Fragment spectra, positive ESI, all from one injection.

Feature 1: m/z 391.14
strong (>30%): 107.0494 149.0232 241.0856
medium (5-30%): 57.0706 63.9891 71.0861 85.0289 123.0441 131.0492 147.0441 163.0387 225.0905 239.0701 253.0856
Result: Low-mass fragments fit 123.0441 C7H7O2+, 107.0494 C7H7O+, 85.0289 C4H5O2+, 71.0861 C5H11+, 57.0706 C4H9+. tR 95 s.

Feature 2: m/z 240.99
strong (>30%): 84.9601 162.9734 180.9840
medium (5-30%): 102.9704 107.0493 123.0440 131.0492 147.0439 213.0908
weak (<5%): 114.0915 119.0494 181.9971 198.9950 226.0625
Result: Likely inorganic or metal-containing ion. A better scan would help confirm this. Estimated probability 0.78. tR 95 s.

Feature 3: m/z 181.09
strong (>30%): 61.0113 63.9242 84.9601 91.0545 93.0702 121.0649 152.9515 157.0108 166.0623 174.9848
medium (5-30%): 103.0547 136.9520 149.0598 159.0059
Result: Not annotated. tR 97 s.

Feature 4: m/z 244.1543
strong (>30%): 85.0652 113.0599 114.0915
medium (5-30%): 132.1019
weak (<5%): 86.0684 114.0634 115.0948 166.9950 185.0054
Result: Low-mass fragments fit 132.1019 C6H14NO2+, 114.0915 C6H12NO+, 113.0599 C6H9O2+, 85.0652 C5H9O+. tR 98 s.

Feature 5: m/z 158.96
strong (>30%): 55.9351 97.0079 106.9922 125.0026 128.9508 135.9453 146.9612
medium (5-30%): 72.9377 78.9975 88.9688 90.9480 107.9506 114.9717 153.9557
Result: Likely inorganic or metal-containing ion. Estimated probability 0.80. tR 98 s.

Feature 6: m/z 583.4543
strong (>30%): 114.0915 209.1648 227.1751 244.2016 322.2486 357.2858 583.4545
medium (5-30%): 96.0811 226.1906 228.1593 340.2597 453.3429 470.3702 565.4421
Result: Low-mass fragments fit 114.0915 C6H12NO+, 96.0811 C6H10N+. tR 98 s.

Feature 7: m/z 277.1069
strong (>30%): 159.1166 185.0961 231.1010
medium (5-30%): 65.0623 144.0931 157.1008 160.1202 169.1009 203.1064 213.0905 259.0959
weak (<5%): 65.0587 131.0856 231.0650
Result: Low-mass fragments fit 169.1009 C13H13+, 159.1166 C12H15+, 157.1008 C12H13+. tR 99 s.

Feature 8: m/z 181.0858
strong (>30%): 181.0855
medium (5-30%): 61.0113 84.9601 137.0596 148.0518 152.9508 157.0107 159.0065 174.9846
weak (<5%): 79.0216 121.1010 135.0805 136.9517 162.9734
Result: Low-mass fragments fit 135.0805 C9H11O+. tR 100 s.

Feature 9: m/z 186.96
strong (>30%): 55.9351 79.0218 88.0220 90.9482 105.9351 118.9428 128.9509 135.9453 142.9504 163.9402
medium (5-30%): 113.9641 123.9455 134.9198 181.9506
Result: Likely inorganic or metal-containing ion. Estimated probability 0.80. tR 101 s.

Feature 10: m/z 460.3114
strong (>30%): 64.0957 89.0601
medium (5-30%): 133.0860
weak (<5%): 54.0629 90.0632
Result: Low-mass fragments fit 133.0860 C6H13O3+, 89.0601 C4H9O2+. Commonly read as 133.0860 (polyethylene glycol unit), 89.0601 (polyethylene glycol unit), though other structures fit. tR 101 s.

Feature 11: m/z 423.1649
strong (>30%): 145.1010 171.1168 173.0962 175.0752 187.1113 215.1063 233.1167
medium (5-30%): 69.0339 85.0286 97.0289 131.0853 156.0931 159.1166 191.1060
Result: Low-mass fragments fit 171.1168 C13H15+, 159.1166 C12H15+, 145.1010 C11H13+, 131.0853 C10H11+, 97.0289 C5H5O2+, 85.0286 C4H5O2+, 69.0339 C4H5O+. tR 101 s.

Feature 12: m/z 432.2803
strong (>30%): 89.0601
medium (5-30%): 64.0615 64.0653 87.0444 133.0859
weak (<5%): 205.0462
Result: Low-mass fragments fit 133.0859 C6H13O3+, 89.0601 C4H9O2+, 87.0444 C4H7O2+. Commonly read as 133.0859 (polyethylene glycol unit), 89.0601 (polyethylene glycol unit), though other structures fit. tR 102 s.

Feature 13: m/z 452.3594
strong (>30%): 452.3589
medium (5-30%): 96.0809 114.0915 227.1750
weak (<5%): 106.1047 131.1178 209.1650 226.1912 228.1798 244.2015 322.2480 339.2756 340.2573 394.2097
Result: Low-mass fragments fit 131.1178 C6H15N2O+, 114.0915 C6H12NO+, 96.0809 C6H10N+. tR 103 s.

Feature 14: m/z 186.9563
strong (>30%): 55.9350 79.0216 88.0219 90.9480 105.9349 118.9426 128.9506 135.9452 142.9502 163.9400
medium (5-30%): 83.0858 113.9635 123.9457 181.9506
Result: Likely inorganic or metal-containing ion. Estimated probability 0.80. tR 104 s.

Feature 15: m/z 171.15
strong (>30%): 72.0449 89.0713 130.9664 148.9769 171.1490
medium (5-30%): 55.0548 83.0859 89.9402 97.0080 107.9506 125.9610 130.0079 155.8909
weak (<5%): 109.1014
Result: Low-mass fragments fit 89.0713 C3H9N2O+, 83.0859 C6H11+, 72.0449 C3H6NO+, 55.0548 C4H7+. tR 104 s.

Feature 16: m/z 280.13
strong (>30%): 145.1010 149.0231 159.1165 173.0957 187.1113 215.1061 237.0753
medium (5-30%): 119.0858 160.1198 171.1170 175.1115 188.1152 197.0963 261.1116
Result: Low-mass fragments fit 171.1170 C13H15+, 159.1165 C12H15+, 145.1010 C11H13+, 119.0858 C9H11+. tR 106 s.

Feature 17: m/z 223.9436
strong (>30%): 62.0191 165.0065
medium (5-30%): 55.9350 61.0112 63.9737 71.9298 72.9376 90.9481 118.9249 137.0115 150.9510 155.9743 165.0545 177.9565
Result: Likely inorganic or metal-containing ion. Estimated probability 0.80. tR 106 s.

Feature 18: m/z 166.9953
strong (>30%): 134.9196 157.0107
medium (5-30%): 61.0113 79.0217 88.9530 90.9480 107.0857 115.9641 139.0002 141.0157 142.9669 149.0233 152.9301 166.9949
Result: Unassigned. tR 107 s.

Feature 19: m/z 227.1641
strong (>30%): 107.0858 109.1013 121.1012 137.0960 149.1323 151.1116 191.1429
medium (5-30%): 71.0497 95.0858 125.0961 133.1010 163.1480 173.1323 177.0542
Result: Low-mass fragments fit 163.1480 C12H19+, 149.1323 C11H17+, 137.0960 C9H13O+, 125.0961 C8H13O+, 109.1013 C8H13+, 107.0858 C8H11+, 95.0858 C7H11+, 71.0497 C4H7O+. tR 108 s.

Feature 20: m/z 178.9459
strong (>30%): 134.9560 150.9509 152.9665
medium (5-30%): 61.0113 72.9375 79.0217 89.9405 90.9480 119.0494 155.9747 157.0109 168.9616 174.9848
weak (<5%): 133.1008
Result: Likely inorganic or metal-containing ion. Estimated probability 0.80. tR 108 s.

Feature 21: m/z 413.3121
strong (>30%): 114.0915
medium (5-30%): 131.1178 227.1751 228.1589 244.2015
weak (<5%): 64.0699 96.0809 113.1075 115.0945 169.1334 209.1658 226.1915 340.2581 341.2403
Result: Low-mass fragments fit 131.1178 C6H15N2O+, 114.0915 C6H12NO+. tR 108 s.

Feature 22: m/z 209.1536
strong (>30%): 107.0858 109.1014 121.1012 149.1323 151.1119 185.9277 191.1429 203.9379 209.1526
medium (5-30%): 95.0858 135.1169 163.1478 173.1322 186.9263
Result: Low-mass fragments fit 163.1478 C12H19+, 151.1119 C10H15O+, 149.1323 C11H17+, 135.1169 C10H15+, 109.1014 C8H13+, 107.0858 C8H11+, 95.0858 C7H11+. tR 108 s.

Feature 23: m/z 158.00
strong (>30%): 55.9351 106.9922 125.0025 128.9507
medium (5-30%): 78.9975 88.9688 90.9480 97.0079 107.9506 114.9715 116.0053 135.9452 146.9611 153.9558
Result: Likely inorganic or metal-containing ion. Estimated probability 0.80. tR 109 s.

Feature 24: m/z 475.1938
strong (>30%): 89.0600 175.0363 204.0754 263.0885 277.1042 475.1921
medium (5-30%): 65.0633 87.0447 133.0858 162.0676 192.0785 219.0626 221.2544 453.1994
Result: Low-mass fragments fit 133.0858 C6H13O3+, 89.0600 C4H9O2+, 87.0447 C4H7O2+. Commonly read as 133.0858 (polyethylene glycol unit), 89.0600 (polyethylene glycol unit), though other structures fit. tR 110 s.

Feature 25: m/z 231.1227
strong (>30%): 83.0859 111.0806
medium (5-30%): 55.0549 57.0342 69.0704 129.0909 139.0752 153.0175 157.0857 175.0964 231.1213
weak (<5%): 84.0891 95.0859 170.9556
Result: Low-mass fragments fit 129.0909 C7H13O2+, 111.0806 C7H11O+, 83.0859 C6H11+, 69.0704 C5H9+, 57.0342 C3H5O+, 55.0549 C4H7+. tR 111 s.

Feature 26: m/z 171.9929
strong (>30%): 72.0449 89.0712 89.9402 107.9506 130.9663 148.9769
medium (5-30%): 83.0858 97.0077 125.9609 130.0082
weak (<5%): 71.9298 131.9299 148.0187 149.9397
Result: Likely inorganic or metal-containing ion. Estimated probability 0.80. tR 111 s.

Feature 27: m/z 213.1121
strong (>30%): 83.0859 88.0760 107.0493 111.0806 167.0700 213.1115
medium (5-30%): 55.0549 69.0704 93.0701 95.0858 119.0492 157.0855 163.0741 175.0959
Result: Low-mass fragments fit 111.0806 C7H11O+, 107.0493 C7H7O+, 95.0858 C7H11+, 93.0701 C7H9+, 88.0760 C4H10NO+, 83.0859 C6H11+, 69.0704 C5H9+, 55.0549 C4H7+. tR 111 s.

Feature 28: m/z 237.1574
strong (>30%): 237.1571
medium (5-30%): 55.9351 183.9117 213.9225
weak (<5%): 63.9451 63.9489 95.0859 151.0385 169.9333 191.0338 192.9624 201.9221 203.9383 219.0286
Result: Likely inorganic or metal-containing ion. A better scan would help confirm this. Estimated probability 0.78. tR 112 s.

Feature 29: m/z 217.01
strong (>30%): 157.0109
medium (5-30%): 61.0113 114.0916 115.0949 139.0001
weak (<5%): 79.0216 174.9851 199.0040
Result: No annotation. tR 114 s.

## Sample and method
Source: Euphorbiaceae
Mass spectrometer: Q-Exactive Plus
Preparation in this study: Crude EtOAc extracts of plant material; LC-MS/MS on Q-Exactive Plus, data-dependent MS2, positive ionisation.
Material: plant crude extract
Method: Q-Exactive Plus, ddMS2, positive mode
Extract: ethyl acetate
Setting: New Caledonia
Project: New Caledonian Euphorbiaceae part2
Accession: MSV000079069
